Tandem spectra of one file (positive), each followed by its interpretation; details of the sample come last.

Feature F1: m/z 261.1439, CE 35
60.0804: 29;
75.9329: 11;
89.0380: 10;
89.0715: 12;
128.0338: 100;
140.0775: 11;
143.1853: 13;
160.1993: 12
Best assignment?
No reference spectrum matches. No formula scored well. Elutes at 452 s.

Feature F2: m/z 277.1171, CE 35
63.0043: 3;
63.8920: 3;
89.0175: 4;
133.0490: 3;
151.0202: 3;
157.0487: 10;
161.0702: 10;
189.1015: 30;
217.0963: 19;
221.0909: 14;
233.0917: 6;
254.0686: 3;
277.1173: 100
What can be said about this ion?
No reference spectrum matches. Ranked ion formulas (unconfirmed): C14H17N2O4+ (score 0.89, explains 73%). The first would be C14H16N2O4 as [M+H]+. Under C14H17N2O4+: main product ions: 233.0917 C12H13N2O3+, 221.0909 C11H13N2O3+, 217.0963 C12H13N2O2+, 189.1015 C11H13N2O+, 161.0702 C9H9N2O+, 157.0487 C7H9O4+, 133.0490 C5H9O4+. Precursor loses C2H4O2 to 217.0963. Elutes at 395 s.

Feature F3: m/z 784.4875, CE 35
89.0592: 100 (C4H9O2+ from *CCOCCO);
96.8749: 27;
106.8836: 21;
133.0852: 78 (C6H13O3+ from *CCOCCOCCO);
148.1293: 35;
177.1113: 69 (C8H17O4+ from *CCOCCOCCOCCO);
289.8431: 41;
372.3678: 42;
763.2122: 47
What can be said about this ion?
[M+NH4]+ of C34H70O18, probably HO-PEG17-OH, OCCOCCOCCOCCOCCOCCOCCOCCOCCOCCOCCOCCOCCOCCOCCOCCOCCO. Elutes at 433 s.
Structure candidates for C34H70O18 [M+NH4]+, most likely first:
HO-PEG17-OH, OCCOCCOCCOCCOCCOCCOCCOCCOCCOCCOCCOCCOCCOCCOCCOCCOCCO, p=0.86
something else, p=0.14

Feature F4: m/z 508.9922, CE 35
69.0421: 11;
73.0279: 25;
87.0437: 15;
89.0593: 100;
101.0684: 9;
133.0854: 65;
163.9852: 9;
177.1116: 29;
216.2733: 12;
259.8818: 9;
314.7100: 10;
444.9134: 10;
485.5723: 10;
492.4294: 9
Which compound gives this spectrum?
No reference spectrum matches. No formula scored well. The spectrum may be mixed. Elutes at 364 s.

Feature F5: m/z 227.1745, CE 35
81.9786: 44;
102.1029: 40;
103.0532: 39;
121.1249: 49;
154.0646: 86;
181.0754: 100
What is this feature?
Ion formula probably C12H23N2O2+. This ion alone may not settle the call. The spectrum may be mixed. Elutes at 475 s.

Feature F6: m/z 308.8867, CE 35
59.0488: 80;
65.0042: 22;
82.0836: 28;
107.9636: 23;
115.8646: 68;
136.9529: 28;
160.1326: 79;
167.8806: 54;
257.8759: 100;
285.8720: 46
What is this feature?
Reads as inorganic or metal-containing ion. Elutes at 437 s.

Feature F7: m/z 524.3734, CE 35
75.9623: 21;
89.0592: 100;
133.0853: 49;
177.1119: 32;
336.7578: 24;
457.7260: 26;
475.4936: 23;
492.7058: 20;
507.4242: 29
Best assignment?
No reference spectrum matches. No formula scored well. Elutes at 439 s.

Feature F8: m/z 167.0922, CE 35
56.9645: 8;
81.0443: 100 (C4H5N2+);
84.9593: 35;
98.1125: 6;
100.8604: 6;
102.9696: 7;
120.0547: 6 (C6H6N3+);
122.0708: 34 (C6H8N3+);
122.0950: 6;
139.0972: 29 (C6H11N4+);
167.0919: 36 (precursor)
Which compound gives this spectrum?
Tentatively 4-amino-5-formamidomethyl-2-methylpyrimidine, Cc1ncc(CNC=O)c(N)n1 (C7H10N4O, [M+H]+). Elutes at 374 s.
Structure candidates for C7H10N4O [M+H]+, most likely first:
4-amino-5-formamidomethyl-2-methylpyrimidine, Cc1ncc(CNC=O)c(N)n1, p=0.62
something else, p=0.38

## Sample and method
Sample origin: Homo sapiens
Mass spectrometer: Obitrap ID-X Tribrid
Study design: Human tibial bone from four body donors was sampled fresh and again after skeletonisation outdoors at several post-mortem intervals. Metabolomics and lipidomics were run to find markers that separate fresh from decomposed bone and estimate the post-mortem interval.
Sample metadata: time: 219 days post-mortem; decomposition stage: Skeletonised; clinical group: deceased body donor; material: tibial bone; method: HILIC, positive ESI, metabolomics
Project: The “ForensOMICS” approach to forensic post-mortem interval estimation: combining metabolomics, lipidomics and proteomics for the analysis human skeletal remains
